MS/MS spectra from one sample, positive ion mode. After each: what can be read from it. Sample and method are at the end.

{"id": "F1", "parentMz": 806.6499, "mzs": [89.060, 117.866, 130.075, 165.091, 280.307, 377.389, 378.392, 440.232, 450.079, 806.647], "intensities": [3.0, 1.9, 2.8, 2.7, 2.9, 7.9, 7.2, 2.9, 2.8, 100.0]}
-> Ion formula C46H89NNaO8+; adduct and structure open. Another ion of the same compound would help confirm this. The spectrum may be mixed. Retention time: 557 s. Collision energy 35.

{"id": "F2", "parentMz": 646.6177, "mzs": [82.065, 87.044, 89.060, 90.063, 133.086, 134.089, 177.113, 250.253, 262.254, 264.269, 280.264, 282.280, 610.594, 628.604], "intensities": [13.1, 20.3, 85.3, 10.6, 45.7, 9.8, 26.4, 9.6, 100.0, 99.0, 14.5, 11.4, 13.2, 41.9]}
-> C42H80NO3+; most likely C42H79NO3 as [M+H]+. No structure assigned. This scan alone may not settle the call. Estimated probability 0.83. The spectrum may be mixed. Retention time: 557 s. Collision energy 35.
Fragment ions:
- m/z 82.065 C5H8N+
- m/z 87.044 C4H7O2+
- m/z 250.253 C17H32N+
- m/z 262.254 C18H32N+
- m/z 264.269 C18H34N+
- m/z 280.264 C18H34NO+
- m/z 282.280 C18H36NO+
- m/z 610.594 C42H76NO+ (loss of 2 H2O)
- m/z 628.604 C42H78NO2+ (loss of H2O)

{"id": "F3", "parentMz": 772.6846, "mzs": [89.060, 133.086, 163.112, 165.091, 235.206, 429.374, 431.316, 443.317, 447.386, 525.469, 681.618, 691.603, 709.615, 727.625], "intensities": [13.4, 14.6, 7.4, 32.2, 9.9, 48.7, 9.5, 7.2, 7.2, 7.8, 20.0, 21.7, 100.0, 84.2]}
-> C49H90NO5+; most likely C49H86O5 as [M+NH4]+. No structure assigned. Estimated probability 0.79. Retention time: 558 s. Collision energy 35.
Fragment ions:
- m/z 163.112 C11H15O+
- m/z 165.091 C10H13O2+
- m/z 235.206 C16H27O+
- m/z 429.374 C29H49O2+
- m/z 431.316 C27H43O4+
- m/z 525.469 C36H61O2+
- m/z 681.618 C46H81O3+ (loss of C3H9NO2)
- m/z 691.603 C47H79O3+ (loss of C2H11NO2)
- m/z 709.615 C47H81O4+ (loss of C2H9NO)
- m/z 727.625 C47H83O5+ (loss of C2H7N)

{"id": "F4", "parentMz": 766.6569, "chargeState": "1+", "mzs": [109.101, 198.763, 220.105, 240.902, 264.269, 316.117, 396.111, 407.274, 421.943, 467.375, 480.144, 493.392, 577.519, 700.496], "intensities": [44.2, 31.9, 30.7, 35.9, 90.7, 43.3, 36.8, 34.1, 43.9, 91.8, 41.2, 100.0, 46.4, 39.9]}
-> Best ion formula, uncertain: C46H88NO7+. Retention time: 558 s. Collision energy 35.

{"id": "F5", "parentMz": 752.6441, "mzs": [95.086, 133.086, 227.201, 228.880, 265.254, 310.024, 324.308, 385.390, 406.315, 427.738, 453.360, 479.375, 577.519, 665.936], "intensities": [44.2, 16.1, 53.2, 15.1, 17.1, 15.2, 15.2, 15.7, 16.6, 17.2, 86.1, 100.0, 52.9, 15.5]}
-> Best ion formula, uncertain: C45H86NO7+. Retention time: 559 s. Collision energy 35.
Fragment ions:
- m/z 95.086 C7H11+
- m/z 227.201 C14H27O2+
- m/z 479.375 C29H51O5+
- m/z 577.519 C37H69O4+

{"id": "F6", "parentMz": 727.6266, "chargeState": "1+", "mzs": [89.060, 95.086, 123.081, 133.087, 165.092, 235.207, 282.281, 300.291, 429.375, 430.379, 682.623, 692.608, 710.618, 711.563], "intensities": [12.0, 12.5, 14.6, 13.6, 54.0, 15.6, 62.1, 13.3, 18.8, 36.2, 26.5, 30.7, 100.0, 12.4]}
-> Low-mass fragments fit 123.081 C8H11O+, 95.086 C7H11+, 89.060 C4H9O2+. Retention time: 559 s. Collision energy 35.

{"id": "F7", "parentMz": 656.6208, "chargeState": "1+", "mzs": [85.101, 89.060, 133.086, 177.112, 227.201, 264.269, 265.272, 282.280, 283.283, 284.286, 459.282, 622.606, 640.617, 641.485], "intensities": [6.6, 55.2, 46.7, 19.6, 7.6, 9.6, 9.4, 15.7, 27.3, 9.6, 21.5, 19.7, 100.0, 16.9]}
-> Ion formula C40H82NO5+; adduct and structure open. This scan alone may not settle the call. Much of the strong signal is not assigned to this ion. Retention time: 559 s. Collision energy 35.

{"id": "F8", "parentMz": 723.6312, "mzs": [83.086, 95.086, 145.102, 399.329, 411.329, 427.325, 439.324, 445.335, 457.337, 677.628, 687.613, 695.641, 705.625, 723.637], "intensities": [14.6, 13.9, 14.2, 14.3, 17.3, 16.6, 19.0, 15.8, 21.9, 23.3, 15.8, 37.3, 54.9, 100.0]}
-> Low-mass fragments fit 95.086 C7H11+, 83.086 C6H11+. Retention time: 560 s. Collision energy 35.

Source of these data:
Organism or sample type: Homo sapiens
Mass spectrometer: Obitrap ID-X Tribrid
This injection: time: 219 days post-mortem; material: tibial bone; clinical group: deceased body donor; method: reversed-phase C18, positive ESI, lipidomics; decomposition stage: Skeletonised
Study: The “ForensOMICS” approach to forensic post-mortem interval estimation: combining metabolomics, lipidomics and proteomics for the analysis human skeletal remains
